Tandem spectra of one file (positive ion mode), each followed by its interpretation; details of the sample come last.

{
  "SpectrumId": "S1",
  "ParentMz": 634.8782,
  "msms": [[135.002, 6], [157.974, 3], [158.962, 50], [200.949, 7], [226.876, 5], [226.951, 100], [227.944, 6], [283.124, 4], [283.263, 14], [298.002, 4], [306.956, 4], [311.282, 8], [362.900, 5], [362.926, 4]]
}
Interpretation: Likely inorganic or metal-containing ion. (p = 0.80). RT 560 s.

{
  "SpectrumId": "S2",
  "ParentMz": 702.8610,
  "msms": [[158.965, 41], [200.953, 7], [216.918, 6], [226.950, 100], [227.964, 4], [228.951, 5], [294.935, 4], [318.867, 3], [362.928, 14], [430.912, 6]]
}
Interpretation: Probably not a sample metabolite as such: salt cluster ion, C7H14O21P2Na9+. A better scan would help confirm this. (p = 0.80). RT 561 s.

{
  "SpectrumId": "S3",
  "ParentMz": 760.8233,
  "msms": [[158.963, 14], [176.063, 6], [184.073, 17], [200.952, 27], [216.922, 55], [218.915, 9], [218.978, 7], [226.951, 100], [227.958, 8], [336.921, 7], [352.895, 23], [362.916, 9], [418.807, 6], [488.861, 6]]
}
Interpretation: Probably not a sample metabolite as such: salt cluster ion, C10H10O20ClNa12+. (p = 0.53). RT 538 s.

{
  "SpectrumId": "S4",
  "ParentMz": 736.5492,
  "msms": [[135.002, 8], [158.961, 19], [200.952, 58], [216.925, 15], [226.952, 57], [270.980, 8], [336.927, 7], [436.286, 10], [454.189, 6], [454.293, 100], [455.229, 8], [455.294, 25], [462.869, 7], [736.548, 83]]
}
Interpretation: Tentative composition C44H75NNaO6+. A better scan would help confirm this. RT 543 s.

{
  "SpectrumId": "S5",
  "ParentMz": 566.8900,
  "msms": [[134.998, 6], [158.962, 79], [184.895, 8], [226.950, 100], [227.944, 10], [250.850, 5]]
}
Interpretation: Probably not a sample metabolite as such: salt cluster ion, C8O8F12Na5+. (p = 0.53). RT 544 s.

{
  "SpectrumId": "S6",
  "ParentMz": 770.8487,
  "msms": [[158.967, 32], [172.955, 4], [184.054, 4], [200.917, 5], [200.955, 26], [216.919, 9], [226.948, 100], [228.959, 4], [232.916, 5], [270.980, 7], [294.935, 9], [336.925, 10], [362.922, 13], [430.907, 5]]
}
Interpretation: Probably not a sample metabolite as such: salt cluster ion, C11H7O18F6Na10+. (p = 0.90). RT 546 s.

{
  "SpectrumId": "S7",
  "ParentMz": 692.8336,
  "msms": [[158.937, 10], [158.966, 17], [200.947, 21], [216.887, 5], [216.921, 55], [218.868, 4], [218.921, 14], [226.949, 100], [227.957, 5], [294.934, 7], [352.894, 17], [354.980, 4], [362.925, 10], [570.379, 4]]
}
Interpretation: Likely inorganic or metal-containing ion. (p = 0.80). RT 565 s.

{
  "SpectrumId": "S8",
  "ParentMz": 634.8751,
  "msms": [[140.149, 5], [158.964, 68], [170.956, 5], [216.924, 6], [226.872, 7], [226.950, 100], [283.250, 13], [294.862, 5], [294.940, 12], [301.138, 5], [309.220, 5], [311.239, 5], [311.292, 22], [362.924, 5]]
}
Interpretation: Likely inorganic or metal-containing ion. (p = 0.80). RT 551 s.

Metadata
Source given for the study: animalia
Mass spectrometer: maXis
Preparation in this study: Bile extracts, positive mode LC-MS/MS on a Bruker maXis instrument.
Material: bile
Method: positive mode LC-MS/MS, maXis
Study: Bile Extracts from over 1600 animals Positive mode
